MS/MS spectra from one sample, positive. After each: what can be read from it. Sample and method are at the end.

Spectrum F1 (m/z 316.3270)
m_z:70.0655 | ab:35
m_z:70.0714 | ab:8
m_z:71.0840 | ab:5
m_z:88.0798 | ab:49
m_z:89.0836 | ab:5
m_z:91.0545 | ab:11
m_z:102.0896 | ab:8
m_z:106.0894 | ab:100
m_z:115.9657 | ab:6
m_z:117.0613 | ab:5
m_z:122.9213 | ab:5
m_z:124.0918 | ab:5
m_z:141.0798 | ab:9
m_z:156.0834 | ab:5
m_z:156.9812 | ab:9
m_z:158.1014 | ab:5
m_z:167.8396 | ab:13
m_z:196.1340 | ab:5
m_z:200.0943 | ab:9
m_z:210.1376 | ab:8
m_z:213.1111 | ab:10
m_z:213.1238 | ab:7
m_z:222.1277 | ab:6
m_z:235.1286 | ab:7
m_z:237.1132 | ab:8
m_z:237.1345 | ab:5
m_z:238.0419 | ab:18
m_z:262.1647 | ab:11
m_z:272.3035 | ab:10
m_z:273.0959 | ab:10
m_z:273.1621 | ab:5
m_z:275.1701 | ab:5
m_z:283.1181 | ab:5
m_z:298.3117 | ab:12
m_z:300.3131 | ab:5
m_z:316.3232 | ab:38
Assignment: By mass alone: 91.0545 C7H7+, 70.0655 C4H8N+. Eluted at 15.2 min.

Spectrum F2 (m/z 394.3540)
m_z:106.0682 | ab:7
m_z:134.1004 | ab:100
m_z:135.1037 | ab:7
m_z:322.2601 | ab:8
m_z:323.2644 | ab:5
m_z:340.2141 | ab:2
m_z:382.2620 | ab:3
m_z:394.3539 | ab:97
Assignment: Ranked ion formulas (unconfirmed): C25H48NS+ (48% of fragment height). Eluted at 14.3 min.

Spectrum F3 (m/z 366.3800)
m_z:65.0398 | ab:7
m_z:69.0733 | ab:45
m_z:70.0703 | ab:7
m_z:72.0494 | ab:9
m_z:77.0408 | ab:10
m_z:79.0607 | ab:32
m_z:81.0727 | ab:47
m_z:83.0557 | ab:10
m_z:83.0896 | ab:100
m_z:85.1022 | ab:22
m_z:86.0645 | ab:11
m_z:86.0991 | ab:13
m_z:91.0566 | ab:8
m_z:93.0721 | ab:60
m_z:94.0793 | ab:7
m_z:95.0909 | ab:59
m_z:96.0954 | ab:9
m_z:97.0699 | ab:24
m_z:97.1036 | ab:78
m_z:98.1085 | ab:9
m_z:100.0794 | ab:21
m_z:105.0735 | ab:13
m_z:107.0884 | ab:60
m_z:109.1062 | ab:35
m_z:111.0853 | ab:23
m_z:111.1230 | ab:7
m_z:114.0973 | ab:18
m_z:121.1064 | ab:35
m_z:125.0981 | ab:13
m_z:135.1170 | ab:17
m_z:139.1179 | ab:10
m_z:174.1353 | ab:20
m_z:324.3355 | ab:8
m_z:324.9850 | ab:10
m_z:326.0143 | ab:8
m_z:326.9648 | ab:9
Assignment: By mass alone: 135.1170 C10H15+, 85.1022 C6H13+. Eluted at 14.6 min.

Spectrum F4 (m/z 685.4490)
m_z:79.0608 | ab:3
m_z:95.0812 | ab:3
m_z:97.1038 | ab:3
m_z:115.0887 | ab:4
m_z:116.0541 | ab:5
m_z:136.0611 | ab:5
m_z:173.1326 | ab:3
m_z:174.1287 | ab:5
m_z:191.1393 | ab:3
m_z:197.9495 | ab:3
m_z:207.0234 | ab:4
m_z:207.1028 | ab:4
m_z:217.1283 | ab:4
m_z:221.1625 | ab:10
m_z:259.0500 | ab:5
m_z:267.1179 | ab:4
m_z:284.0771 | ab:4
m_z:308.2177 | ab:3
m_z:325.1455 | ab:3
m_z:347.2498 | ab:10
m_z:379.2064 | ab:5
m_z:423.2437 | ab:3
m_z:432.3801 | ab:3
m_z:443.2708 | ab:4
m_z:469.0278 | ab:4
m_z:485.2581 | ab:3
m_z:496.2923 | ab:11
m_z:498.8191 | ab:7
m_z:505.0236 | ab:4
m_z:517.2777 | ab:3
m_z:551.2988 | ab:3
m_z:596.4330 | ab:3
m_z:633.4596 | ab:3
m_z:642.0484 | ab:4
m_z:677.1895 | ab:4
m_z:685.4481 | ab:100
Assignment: By mass alone: 174.1287 C12H16N+. Eluted at 14.1 min.

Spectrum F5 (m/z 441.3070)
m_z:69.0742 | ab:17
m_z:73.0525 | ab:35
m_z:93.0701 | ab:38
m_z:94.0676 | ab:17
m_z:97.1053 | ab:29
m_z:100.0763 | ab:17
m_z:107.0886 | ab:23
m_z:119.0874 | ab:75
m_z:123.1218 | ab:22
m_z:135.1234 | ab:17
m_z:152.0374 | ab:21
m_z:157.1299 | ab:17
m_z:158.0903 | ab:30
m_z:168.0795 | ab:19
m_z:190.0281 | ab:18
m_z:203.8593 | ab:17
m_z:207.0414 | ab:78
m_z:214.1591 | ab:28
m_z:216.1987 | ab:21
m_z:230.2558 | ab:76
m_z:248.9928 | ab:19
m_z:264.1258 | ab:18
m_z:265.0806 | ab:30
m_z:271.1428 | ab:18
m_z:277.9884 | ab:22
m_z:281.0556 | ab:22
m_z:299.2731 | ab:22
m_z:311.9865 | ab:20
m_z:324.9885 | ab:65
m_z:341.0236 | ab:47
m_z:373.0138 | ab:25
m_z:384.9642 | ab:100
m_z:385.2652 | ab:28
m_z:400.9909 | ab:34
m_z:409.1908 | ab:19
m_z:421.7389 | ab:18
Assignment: By mass alone: 100.0763 C5H10NO+, 93.0701 C7H9+. Eluted at 13.5 min.

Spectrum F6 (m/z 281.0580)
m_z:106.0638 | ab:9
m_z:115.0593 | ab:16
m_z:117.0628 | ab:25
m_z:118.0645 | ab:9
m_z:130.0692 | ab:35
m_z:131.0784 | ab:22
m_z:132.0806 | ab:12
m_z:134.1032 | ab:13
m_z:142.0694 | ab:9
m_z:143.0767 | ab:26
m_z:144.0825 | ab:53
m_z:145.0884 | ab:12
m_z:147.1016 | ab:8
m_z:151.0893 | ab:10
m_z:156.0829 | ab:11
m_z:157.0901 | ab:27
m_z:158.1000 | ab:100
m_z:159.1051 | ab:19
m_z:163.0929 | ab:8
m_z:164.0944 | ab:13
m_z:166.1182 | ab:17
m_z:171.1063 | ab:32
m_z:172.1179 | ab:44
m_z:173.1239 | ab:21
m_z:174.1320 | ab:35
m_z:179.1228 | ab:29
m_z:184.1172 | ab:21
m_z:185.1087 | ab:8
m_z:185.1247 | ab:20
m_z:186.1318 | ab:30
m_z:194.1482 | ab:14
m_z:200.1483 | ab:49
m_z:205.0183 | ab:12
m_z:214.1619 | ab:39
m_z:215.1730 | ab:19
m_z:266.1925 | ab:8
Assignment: Unassigned. Eluted at 12.1 min.

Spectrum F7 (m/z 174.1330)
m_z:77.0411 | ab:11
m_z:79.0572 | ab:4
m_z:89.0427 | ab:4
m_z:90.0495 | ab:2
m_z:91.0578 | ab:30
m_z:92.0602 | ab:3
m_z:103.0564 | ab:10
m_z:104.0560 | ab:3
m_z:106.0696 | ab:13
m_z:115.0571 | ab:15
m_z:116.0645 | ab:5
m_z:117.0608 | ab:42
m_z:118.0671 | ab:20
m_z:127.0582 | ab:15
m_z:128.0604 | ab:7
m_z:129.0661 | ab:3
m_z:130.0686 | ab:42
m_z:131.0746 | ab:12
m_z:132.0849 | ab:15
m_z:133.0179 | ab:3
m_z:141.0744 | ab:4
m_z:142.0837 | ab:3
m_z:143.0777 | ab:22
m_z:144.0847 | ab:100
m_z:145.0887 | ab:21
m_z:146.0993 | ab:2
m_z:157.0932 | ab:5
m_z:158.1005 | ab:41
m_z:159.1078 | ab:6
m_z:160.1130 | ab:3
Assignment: Ranked ion formulas (unconfirmed): C9H20NS+ (58% of fragment height). Losses from the precursor: C3H6 to 132.0849, C5H8 to 106.0696. Eluted at 12.7 min.

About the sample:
Organism: Bacillus velezensis
Instrument: Xevo G2 Q-Tof
Preparation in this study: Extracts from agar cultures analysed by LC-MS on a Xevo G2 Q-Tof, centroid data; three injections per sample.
Sample: treatment: monoculture (no co-culture partner); medium: PDA
Project: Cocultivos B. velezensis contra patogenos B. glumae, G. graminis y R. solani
